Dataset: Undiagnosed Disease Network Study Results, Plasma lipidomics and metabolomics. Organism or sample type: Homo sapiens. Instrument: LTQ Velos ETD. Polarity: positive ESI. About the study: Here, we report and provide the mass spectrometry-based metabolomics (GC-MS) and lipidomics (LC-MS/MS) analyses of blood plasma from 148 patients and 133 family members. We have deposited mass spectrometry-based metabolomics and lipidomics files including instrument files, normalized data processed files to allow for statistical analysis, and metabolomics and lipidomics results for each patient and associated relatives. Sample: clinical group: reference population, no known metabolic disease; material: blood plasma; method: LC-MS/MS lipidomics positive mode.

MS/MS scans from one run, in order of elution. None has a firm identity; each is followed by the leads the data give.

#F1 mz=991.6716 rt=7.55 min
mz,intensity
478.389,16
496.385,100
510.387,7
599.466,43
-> The ion is C48H101N2O14P2+. This scan alone may not settle the call. (p = 0.96).
Assigned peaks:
- 478.389 C29H52NO4+

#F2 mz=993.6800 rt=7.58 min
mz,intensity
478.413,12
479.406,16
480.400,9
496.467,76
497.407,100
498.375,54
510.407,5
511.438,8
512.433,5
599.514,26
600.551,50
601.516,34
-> Best ion formula, uncertain: C48H101N2O14P2+. What was isolated is the M+2 isotope of that ion. (p = 0.88)

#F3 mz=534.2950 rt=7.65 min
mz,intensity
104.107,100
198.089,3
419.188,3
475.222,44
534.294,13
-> A weak lead: LPC 16:0, C24H50NO7P, [M+K]+. (p = 0.51).
Assigned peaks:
- 104.107 C5H14NO+
- 475.222 C21H41KO7P+ loss of C3H9N
- 534.294 C24H50KNO7P+ precursor

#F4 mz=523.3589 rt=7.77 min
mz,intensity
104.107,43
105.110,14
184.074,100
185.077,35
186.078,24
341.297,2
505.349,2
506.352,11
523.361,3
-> The ion is C26H53NO7P+. Likely class: Glycerophospholipids. What was isolated is the M+1 isotope of that ion. (p = 0.98)

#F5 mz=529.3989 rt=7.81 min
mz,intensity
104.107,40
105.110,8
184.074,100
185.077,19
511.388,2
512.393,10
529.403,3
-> By mass alone: 104.107 C5H14NO+. Possible markers: 104.107 (choline). Ranked ion formulas (unconfirmed): C25H58N2O7P+ (score 0.22, explains 87%).

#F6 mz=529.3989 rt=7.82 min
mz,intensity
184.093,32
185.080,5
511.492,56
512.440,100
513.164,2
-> Best ion formula, uncertain: C32H53N2O4+. This scan alone may not settle the call. Much of the strong signal is not assigned to this ion.

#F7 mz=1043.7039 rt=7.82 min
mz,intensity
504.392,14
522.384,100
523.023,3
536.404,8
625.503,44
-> The ion is C52H105N2O14P2+. This scan alone may not settle the call. Much of the strong signal is not assigned to this ion.

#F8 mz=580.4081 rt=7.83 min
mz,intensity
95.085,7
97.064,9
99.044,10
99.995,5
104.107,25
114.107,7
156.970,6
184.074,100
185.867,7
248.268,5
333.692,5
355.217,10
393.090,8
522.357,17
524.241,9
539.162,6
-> Best ion formula, uncertain: C28H59N3O7P+. This scan alone may not settle the call. (p = 0.72).
Assigned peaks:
- 95.085 C7H11+
- 97.064 C6H9O+
- 99.044 C5H7O2+
- 104.107 C5H14NO+
- 184.074 C5H15NO4P+
- 522.357 C26H53NO7P+ loss of C2H6N2

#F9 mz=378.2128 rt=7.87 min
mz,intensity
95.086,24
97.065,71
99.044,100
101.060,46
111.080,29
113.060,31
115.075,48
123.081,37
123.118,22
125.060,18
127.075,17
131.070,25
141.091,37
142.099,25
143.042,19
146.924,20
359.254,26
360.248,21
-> Ranked ion formulas (unconfirmed): C17H32NO8+ (score 0.56, explains 72%). If right, neutral C17H28O8, [M+NH4]+. Under C17H32NO8+: fragment formulas: 141.091 C8H13O2+, 131.070 C6H11O3+, 127.075 C7H11O2+, 125.060 C7H9O2+, 123.118 C9H15+, 123.081 C8H11O+, 115.075 C6H11O2+, 113.060 C6H9O2+, 111.080 C7H11O+, 101.060 C5H9O2+, 99.044 C5H7O2+, 97.065 C6H9O+, 95.086 C7H11+.

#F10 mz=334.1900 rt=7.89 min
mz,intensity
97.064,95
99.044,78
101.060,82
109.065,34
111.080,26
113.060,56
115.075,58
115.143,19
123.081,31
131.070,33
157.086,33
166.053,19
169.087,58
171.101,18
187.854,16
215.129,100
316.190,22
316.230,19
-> By mass alone: 169.087 C9H13O3+, 157.086 C8H13O3+, 131.070 C6H11O3+, 123.081 C8H11O+, 113.060 C6H9O2+, 109.065 C7H9O+, 101.060 C5H9O2+.

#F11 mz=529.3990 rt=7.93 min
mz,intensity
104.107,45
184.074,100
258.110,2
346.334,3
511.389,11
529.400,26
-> Neutral losses: H2O to 511.389. By mass alone: 104.107 C5H14NO+. Possible markers: 104.107 (choline). Ranked ion formulas (unconfirmed): C25H58N2O7P+ (score 0.21, explains 100%).

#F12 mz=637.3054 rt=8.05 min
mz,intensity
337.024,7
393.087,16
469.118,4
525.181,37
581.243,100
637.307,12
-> Best ion formula, uncertain: C33H51O8P2+. This ion alone may not settle the call. (p = 0.72).
Assigned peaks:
- 337.024 C11H15O8P2+
- 393.087 C15H23O8P2+
- 469.118 C21H27O8P2+
- 525.181 C25H35O8P2+
- 581.243 C29H43O8P2+ loss of C4H8
- 637.307 C33H51O8P2+ precursor

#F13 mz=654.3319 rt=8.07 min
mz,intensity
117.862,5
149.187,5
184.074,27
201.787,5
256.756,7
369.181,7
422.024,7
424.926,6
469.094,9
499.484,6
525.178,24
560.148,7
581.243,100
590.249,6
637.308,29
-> Best ion formula, uncertain: C33H54NO8P2+. This scan alone may not settle the call. (p = 0.79).
Assigned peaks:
- 184.074 C5H15NO4P+
- 369.181 C19H30O5P+
- 581.243 C29H43O8P2+ loss of C4H11N
- 637.308 C33H51O8P2+ loss of NH3

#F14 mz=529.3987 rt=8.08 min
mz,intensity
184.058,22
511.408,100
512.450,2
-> The ion is C32H53N2O4+. This scan alone may not settle the call. Much of the strong signal is not assigned to this ion.

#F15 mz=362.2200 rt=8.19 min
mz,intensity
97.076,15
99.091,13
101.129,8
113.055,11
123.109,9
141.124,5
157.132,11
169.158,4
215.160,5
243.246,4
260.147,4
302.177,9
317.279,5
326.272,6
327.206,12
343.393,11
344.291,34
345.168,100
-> By mass alone: 99.091 C5H11N2+, 97.076 C5H9N2+.

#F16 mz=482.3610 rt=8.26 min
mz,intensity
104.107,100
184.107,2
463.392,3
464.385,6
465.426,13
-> A weak lead: LPC O-16:0, C24H52NO6P, [M+H]+. This scan alone may not settle the call. (p = 0.64).
Assigned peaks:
- 104.107 C5H14NO+

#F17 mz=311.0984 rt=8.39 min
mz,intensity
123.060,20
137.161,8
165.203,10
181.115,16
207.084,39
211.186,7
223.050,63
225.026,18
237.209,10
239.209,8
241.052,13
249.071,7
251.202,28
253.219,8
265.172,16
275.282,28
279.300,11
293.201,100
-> Likely siloxane background ion. This scan alone may not settle the call. (p = 0.93)

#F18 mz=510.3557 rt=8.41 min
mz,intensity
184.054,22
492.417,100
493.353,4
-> Best ion formula, uncertain: C25H53NO7P+. This scan alone may not settle the call. Much of the strong signal is not assigned to this ion.

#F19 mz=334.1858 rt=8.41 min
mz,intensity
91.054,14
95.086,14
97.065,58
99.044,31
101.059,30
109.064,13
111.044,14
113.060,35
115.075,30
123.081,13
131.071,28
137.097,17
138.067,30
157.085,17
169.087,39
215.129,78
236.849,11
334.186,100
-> Best ion formula, uncertain: C15H28NO7+. The call may need more than this one scan. (p = 0.82).
Assigned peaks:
- 91.054 C7H7+
- 95.086 C7H11+
- 97.065 C6H9O+
- 99.044 C5H7O2+
- 101.059 C5H9O2+
- 109.064 C7H9O+
- 111.044 C6H7O2+
- 113.060 C6H9O2+
- 115.075 C6H11O2+
- 123.081 C8H11O+
- 131.071 C6H11O3+
- 137.097 C9H13O+
- 138.067 C8H10O2+•
- 157.085 C8H13O3+
- 169.087 C9H13O3+
- 215.129 C11H19O4+
- 334.186 C15H28NO7+ precursor

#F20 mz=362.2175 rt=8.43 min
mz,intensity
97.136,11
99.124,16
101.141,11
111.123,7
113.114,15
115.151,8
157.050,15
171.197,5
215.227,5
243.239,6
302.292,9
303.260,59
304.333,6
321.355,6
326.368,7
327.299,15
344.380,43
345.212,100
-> The ion is C17H32NO7+. This scan alone may not settle the call.

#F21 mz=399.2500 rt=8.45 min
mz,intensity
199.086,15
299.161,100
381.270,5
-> Likely Tri(butoxyethyl)phosphate, CCCCOCCOP(=O)(OCCOCCCC)OCCOCCCC (C18H39O7P, [M+H]+). This scan alone may not settle the call. (p = 0.85).
Assigned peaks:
- 299.161 C12H28O6P+
Chance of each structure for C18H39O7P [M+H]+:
- 85% Tri(butoxyethyl)phosphate, CCCCOCCOP(=O)(OCCOCCCC)OCCOCCCC
- 15% other

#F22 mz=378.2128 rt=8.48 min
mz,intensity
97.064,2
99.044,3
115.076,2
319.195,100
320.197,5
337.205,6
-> Best ion formula, uncertain: C17H32NO8+. This scan alone may not settle the call. Much of the strong signal is not assigned to this ion.

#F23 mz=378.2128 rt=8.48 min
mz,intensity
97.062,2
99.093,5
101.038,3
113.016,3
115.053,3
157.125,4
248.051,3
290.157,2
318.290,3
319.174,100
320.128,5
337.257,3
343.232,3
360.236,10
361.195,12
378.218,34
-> Best ion formula, uncertain: C17H32NO8+. This scan alone may not settle the call. (p = 0.66).
Assigned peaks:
- 319.174 C15H27O7+ loss of C2H5NO

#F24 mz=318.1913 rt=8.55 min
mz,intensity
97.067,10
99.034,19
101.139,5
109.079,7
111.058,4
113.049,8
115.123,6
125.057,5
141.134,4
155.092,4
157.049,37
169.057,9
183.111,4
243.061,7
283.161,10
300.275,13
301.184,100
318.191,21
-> The ion is C15H28NO6+. This scan alone may not settle the call. Much of the strong signal is not assigned to this ion.

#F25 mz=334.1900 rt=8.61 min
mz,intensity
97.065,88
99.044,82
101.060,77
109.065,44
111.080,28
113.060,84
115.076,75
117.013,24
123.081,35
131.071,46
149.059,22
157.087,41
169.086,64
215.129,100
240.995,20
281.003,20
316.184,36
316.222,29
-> By mass alone: 157.087 C8H13O3+, 131.071 C6H11O3+, 123.081 C8H11O+, 115.076 C6H11O2+, 113.060 C6H9O2+, 111.080 C7H11O+, 109.065 C7H9O+, 101.060 C5H9O2+, 97.065 C6H9O+.
